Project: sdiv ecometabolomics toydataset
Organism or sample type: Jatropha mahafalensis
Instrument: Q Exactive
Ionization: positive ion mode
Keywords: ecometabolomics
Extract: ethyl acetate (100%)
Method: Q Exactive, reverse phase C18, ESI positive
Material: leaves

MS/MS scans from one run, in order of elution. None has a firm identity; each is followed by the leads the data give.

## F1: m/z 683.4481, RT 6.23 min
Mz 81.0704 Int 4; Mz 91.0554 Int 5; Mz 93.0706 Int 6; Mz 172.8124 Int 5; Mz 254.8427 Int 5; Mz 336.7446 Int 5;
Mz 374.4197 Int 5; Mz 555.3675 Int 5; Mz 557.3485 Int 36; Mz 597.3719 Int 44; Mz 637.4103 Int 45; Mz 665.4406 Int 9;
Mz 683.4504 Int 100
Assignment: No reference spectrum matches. No confident formula. Mass differences fit H2O to 665.4406, C2H6O to 637.4103. Low-mass fragments fit 93.0706 C7H9+, 91.0554 C7H7+, 81.0704 C6H9+.

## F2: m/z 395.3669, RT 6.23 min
Mz 57.0709 Int 14 C4H9+; Mz 69.0708 Int 22 C5H9+; Mz 71.0863 Int 19 C5H11+; Mz 73.0655 Int 32; Mz 81.0706 Int 40 C6H9+; Mz 83.0863 Int 13 C6H11+;
Mz 95.0860 Int 27 C7H11+; Mz 97.1015 Int 13 C7H13+; Mz 105.0703 Int 17 C8H9+; Mz 107.0859 Int 13 C8H11+; Mz 109.1011 Int 16 C8H13+; Mz 131.0858 Int 14 C10H11+;
Mz 133.1015 Int 27; Mz 145.1012 Int 41 C11H13+; Mz 147.1167 Int 29 C11H15+; Mz 159.1169 Int 31 C12H15+; Mz 171.0416 Int 39; Mz 395.3672 Int 100 C29H47+ precursor
Assignment: Ion C29H47+, likely [M+H-2H2O]+ of C29H50O2; structure open. Class: Steroids and steroid derivatives. Estimated probability 0.85.

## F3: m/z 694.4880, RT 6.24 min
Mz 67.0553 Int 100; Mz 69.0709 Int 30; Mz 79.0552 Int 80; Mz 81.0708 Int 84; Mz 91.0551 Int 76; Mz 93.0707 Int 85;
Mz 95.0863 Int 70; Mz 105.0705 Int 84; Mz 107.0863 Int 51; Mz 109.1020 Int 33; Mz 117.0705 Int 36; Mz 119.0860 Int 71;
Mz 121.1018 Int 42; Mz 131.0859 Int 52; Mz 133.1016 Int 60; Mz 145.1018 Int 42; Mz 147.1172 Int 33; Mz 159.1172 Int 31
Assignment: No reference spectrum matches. Formula candidates: C39H68NO9+ 0.76. If right, neutral C39H67NO9, [M+H]+. If C39H68NO9+: main product ions: 159.1172 C12H15+, 147.1172 C11H15+, 145.1018 C11H13+, 131.0859 C10H11+, 119.0860 C9H11+, 117.0705 C9H9+, 109.1020 C8H13+, 107.0863 C8H11+, 105.0705 C8H9+, 95.0863 C7H11+, 93.0707 C7H9+, 91.0551 C7H7+, 81.0708 C6H9+, 79.0552 C6H7+, 69.0709 C5H9+, 67.0553 C5H7+.

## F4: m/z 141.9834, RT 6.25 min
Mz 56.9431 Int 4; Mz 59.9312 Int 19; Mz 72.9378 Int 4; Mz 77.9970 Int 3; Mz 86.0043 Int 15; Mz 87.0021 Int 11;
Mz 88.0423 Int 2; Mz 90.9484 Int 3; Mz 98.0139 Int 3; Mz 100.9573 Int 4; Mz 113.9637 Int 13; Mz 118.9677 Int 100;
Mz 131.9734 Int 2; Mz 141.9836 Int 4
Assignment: Likely inorganic or metal-containing ion. Estimated probability 0.80.

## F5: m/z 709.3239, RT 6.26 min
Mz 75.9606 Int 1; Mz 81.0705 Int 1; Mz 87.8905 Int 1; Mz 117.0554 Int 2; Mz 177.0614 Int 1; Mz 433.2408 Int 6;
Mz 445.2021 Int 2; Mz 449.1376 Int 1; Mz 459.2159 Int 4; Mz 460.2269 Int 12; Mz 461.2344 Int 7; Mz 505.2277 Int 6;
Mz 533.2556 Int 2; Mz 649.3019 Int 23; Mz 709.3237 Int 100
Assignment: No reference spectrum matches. Formula candidates: C39H49O12+ 0.25. Low-mass fragments fit 117.0554 C5H9O3+, 81.0705 C6H9+.

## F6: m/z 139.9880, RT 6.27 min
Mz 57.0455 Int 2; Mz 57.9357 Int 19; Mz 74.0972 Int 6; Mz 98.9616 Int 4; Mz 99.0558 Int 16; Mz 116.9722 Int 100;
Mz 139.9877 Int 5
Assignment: Likely inorganic or metal-containing ion. A better scan would help confirm this. Estimated probability 0.78.

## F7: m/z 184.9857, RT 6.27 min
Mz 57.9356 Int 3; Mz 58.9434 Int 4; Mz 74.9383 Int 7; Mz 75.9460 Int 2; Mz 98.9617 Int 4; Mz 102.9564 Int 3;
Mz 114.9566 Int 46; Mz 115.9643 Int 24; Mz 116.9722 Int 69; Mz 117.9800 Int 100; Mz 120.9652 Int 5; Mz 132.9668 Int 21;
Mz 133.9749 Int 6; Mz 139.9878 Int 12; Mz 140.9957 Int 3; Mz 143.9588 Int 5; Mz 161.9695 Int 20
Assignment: Likely inorganic or metal-containing ion. Estimated probability 0.80.

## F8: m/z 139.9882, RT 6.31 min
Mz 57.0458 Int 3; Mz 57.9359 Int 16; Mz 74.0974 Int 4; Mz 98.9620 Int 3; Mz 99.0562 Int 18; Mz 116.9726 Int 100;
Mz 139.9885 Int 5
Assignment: Likely inorganic or metal-containing ion. A better scan would help confirm this. Estimated probability 0.78.

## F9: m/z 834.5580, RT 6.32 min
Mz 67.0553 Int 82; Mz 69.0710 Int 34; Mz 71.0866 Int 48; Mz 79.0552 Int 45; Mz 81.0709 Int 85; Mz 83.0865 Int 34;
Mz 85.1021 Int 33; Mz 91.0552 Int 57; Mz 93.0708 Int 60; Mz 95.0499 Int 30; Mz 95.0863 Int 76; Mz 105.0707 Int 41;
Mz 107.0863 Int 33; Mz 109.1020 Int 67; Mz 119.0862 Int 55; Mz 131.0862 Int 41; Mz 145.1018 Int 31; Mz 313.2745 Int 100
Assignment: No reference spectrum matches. No confident formula. Low-mass fragments fit 145.1018 C11H13+, 131.0862 C10H11+, 119.0862 C9H11+, 109.1020 C8H13+, 107.0863 C8H11+, 105.0707 C8H9+, 95.0863 C7H11+, 95.0499 C6H7O+, 93.0708 C7H9+, 91.0552 C7H7+, 85.1021 C6H13+, 83.0865 C6H11+, 81.0709 C6H9+, 79.0552 C6H7+, 71.0866 C5H11+, 69.0710 C5H9+, 67.0553 C5H7+.

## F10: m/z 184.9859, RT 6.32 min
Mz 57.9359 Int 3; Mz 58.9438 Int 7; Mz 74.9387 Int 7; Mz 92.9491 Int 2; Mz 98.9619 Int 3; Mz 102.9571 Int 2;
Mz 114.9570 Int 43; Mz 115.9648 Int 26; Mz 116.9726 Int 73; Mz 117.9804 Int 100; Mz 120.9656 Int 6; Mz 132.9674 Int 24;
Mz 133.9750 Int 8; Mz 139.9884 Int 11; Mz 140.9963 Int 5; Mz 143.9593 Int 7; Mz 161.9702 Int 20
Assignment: Likely inorganic or metal-containing ion. Estimated probability 0.80.

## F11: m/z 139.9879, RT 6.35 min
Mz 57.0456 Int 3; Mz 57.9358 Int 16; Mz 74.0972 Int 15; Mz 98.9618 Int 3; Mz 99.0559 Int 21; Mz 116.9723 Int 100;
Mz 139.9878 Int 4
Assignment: Likely inorganic or metal-containing ion. A better scan would help confirm this. Estimated probability 0.78.

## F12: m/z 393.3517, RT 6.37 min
Mz 57.0709 Int 13 C4H9+; Mz 69.0708 Int 17 C5H9+; Mz 81.0708 Int 35 C6H9+; Mz 83.0865 Int 66 C6H11+; Mz 93.0708 Int 11 C7H9+; Mz 95.0863 Int 18 C7H11+;
Mz 107.0862 Int 19 C8H11+; Mz 109.1020 Int 28 C8H13+; Mz 121.1015 Int 18; Mz 123.1174 Int 13 C9H15+; Mz 133.1016 Int 13; Mz 135.1174 Int 17 C10H15+;
Mz 147.1170 Int 26 C11H15+; Mz 149.1331 Int 13 C11H17+; Mz 157.1014 Int 14 C12H13+; Mz 159.1172 Int 16 C12H15+; Mz 161.1331 Int 21 C12H17+; Mz 393.3524 Int 100 C29H45+ precursor
Assignment: Best ion formula, uncertain: C29H45+. Estimated probability 0.83.
Chance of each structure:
- 7alpha-Hydroxystigmasterol, CCC(C=CC(C)C1CCC2C3C(O)C=C4CC(O)CCC4(C)C3CCC12C)C(C)C as [M+H-2H2O]+, p=8%
- CCC(C=CC(C)C1CCC2C3C=CC4=CC=CCC4(C)C3CCC12C)C(C)C as [M+H]+, p=5%
- CCC(C=CC(C)C1CCC2C3CC=C4CC(O)CC(O)C4(C)C3CCC12C)C(C)C as [M+H-2H2O]+, p=5%
- none of these, p=82%

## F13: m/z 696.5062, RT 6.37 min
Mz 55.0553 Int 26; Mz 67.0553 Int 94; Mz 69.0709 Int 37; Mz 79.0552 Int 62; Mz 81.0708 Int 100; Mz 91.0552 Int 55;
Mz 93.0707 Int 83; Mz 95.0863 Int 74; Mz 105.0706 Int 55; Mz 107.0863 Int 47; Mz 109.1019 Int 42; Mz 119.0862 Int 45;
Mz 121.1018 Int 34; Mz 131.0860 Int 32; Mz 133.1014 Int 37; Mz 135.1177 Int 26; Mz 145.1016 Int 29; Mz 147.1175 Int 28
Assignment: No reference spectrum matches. Formula candidates: C39H70NO9+ 0.49. Low-mass fragments fit 147.1175 C11H15+, 145.1016 C11H13+, 135.1177 C10H15+, 131.0860 C10H11+, 119.0862 C9H11+, 109.1019 C8H13+, 107.0863 C8H11+, 105.0706 C8H9+, 95.0863 C7H11+, 93.0707 C7H9+, 91.0552 C7H7+, 81.0708 C6H9+, 79.0552 C6H7+, 69.0709 C5H9+, 67.0553 C5H7+.

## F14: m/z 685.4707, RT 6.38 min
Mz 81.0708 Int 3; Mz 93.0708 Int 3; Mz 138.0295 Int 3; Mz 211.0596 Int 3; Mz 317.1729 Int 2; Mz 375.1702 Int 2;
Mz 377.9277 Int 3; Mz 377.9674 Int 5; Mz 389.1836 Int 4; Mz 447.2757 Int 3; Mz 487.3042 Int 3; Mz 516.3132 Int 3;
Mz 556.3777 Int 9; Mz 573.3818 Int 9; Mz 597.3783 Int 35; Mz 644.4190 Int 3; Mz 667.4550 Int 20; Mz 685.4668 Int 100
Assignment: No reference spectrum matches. No confident formula. Low-mass fragments fit 138.0295 C5H4N3O2+, 93.0708 C7H9+, 81.0708 C6H9+.

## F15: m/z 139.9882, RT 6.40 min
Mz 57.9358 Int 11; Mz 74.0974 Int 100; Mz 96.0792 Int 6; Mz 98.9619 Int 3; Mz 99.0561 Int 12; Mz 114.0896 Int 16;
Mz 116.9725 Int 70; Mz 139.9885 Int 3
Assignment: Likely inorganic or metal-containing ion. A better scan would help confirm this. Estimated probability 0.78.

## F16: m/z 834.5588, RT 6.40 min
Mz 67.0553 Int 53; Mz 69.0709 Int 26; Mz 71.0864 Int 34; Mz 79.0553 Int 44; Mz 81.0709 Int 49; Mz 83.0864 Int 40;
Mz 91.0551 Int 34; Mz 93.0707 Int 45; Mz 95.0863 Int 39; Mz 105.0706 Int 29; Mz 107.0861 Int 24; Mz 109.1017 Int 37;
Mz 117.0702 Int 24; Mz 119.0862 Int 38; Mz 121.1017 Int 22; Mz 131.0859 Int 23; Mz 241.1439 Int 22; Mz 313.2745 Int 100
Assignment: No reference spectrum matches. No confident formula. Low-mass fragments fit 131.0859 C10H11+, 119.0862 C9H11+, 117.0702 C9H9+, 109.1017 C8H13+, 107.0861 C8H11+, 105.0706 C8H9+, 95.0863 C7H11+, 93.0707 C7H9+, 91.0551 C7H7+, 83.0864 C6H11+, 81.0709 C6H9+, 79.0553 C6H7+, 71.0864 C5H11+, 69.0709 C5H9+, 67.0553 C5H7+.

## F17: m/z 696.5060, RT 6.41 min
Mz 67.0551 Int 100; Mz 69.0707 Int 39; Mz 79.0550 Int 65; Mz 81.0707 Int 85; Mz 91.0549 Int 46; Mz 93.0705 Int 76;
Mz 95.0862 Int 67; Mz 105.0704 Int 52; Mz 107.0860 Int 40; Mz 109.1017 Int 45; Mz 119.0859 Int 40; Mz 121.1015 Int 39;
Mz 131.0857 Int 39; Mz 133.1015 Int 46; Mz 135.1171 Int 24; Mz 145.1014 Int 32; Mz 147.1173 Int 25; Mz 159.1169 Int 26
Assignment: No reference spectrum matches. Formula candidates: C39H70NO9+ 0.73. If right, neutral C39H69NO9, [M+H]+. If C39H70NO9+: main product ions: 159.1169 C12H15+, 147.1173 C11H15+, 145.1014 C11H13+, 135.1171 C10H15+, 131.0857 C10H11+, 119.0859 C9H11+, 109.1017 C8H13+, 107.0860 C8H11+, 105.0704 C8H9+, 95.0862 C7H11+, 93.0705 C7H9+, 91.0549 C7H7+, 81.0707 C6H9+, 79.0550 C6H7+, 69.0707 C5H9+, 67.0551 C5H7+.

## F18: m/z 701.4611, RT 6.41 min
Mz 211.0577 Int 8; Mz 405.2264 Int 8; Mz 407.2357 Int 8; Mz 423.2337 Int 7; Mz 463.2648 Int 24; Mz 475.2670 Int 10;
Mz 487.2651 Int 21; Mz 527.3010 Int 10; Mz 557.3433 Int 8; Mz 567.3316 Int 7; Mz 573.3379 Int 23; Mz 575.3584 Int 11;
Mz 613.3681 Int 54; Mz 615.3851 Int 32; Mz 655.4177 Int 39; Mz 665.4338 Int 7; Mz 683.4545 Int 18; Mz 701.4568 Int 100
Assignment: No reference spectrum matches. No confident formula. Mass differences fit H2O to 683.4545.

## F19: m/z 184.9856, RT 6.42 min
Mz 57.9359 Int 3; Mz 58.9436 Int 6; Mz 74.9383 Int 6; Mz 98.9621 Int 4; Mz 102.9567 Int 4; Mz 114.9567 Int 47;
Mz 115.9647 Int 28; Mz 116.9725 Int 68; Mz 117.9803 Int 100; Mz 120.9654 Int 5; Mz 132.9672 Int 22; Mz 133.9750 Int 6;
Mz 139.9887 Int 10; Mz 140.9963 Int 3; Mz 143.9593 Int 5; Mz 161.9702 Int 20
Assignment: Likely inorganic or metal-containing ion. Estimated probability 0.80.

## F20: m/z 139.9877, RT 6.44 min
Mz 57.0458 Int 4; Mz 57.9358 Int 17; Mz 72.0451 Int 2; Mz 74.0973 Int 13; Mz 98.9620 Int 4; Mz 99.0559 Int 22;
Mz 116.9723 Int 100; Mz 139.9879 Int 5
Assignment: Likely inorganic or metal-containing ion. A better scan would help confirm this. Estimated probability 0.76.

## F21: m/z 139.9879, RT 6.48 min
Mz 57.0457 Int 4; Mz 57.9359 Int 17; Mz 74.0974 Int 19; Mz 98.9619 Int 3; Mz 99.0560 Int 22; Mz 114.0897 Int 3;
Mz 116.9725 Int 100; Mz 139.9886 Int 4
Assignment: Likely inorganic or metal-containing ion. A better scan would help confirm this. Estimated probability 0.78.

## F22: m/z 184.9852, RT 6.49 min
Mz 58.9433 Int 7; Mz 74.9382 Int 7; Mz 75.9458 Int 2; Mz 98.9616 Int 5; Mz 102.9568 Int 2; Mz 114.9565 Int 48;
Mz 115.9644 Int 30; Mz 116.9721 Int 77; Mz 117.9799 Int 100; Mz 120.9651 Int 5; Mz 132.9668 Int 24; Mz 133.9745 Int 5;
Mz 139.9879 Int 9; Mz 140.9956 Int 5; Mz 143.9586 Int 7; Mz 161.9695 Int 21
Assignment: Likely inorganic or metal-containing ion. Estimated probability 0.80.

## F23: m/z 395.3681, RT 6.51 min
Mz 57.0710 Int 11 C4H9+; Mz 67.0554 Int 10 C5H7+; Mz 69.0710 Int 13 C5H9+; Mz 71.0865 Int 12 C5H11+; Mz 81.0708 Int 32 C6H9+; Mz 83.0864 Int 10 C6H11+;
Mz 91.0550 Int 8 C7H7+; Mz 95.0863 Int 22 C7H11+; Mz 105.0705 Int 15 C8H9+; Mz 107.0861 Int 10 C8H11+; Mz 109.1018 Int 11 C8H13+; Mz 119.0863 Int 8 C9H11+;
Mz 131.0860 Int 10 C10H11+; Mz 133.1017 Int 25; Mz 145.1014 Int 33 C11H13+; Mz 147.1171 Int 17 C11H15+; Mz 159.1174 Int 29 C12H15+; Mz 395.3680 Int 100 C29H47+ precursor
Assignment: Ion C29H47+, likely [M+H-2H2O]+ of C29H50O2; structure open. Estimated probability 0.86.

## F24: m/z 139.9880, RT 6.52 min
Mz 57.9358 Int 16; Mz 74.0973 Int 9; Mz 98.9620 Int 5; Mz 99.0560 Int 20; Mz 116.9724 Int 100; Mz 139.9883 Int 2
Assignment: Likely inorganic or metal-containing ion. A better scan would help confirm this. Estimated probability 0.78.

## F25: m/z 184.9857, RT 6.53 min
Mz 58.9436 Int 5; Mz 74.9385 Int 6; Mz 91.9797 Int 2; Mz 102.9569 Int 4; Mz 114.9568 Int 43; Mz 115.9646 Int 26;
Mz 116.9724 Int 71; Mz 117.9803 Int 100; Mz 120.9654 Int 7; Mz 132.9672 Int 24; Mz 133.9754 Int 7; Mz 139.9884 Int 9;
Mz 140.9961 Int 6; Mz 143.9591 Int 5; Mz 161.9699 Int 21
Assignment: Likely inorganic or metal-containing ion. Estimated probability 0.80.
